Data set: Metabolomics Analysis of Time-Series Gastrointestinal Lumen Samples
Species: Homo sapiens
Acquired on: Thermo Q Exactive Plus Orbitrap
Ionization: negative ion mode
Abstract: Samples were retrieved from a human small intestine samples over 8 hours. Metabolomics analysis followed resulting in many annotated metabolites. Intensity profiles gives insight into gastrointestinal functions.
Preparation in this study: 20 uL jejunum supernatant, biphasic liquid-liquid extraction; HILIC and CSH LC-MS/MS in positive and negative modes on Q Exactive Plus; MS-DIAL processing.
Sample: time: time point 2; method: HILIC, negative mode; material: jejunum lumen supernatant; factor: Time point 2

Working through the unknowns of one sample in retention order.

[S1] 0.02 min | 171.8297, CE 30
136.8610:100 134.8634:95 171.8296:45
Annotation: Likely inorganic or metal-containing ion.

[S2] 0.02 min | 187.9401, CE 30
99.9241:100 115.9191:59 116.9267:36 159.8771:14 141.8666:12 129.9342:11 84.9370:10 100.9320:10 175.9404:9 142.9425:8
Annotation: Likely inorganic or metal-containing ion.

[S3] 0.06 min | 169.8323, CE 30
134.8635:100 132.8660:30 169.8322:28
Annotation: Likely inorganic or metal-containing ion. A better scan would help confirm this.

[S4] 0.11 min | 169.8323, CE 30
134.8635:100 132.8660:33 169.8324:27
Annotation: Likely inorganic or metal-containing ion. A better scan would help confirm this.

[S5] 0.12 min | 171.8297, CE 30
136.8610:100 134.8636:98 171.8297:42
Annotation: Likely inorganic or metal-containing ion. A better scan would help confirm this.

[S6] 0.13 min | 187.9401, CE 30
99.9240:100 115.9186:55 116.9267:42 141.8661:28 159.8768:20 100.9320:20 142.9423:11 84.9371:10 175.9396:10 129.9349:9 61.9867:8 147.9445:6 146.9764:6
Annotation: Likely inorganic or metal-containing ion.

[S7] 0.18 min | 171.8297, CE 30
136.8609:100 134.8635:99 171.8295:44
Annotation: Likely inorganic or metal-containing ion. A better scan would help confirm this.

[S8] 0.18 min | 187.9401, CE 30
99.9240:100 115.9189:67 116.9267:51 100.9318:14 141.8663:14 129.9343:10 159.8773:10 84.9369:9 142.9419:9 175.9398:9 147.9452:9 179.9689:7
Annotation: Likely inorganic or metal-containing ion.

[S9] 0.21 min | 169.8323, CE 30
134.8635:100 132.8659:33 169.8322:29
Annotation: Likely inorganic or metal-containing ion. A better scan would help confirm this.

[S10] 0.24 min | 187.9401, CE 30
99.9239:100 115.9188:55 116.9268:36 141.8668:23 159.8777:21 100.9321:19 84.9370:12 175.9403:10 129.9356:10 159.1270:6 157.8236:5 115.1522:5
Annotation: Likely inorganic or metal-containing ion.

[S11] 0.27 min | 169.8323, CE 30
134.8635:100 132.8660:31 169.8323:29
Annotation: Likely inorganic or metal-containing ion. A better scan would help confirm this.

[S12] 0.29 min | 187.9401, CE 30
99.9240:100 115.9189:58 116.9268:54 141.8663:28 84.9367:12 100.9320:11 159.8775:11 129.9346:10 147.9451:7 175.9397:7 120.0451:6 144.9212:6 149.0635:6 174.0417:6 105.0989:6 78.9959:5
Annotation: Likely inorganic or metal-containing ion.

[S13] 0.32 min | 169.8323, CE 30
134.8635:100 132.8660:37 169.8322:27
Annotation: Likely inorganic or metal-containing ion. A better scan would help confirm this.

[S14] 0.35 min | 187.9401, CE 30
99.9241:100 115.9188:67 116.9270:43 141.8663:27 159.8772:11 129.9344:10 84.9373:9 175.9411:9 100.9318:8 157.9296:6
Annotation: Likely inorganic or metal-containing ion.

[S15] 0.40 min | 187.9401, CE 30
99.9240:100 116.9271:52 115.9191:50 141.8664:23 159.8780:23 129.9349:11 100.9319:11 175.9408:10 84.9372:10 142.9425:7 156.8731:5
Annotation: Likely inorganic or metal-containing ion.

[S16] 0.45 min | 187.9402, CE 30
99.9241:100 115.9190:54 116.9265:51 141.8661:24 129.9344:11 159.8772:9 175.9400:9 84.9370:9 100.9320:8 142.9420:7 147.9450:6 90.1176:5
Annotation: Likely inorganic or metal-containing ion.
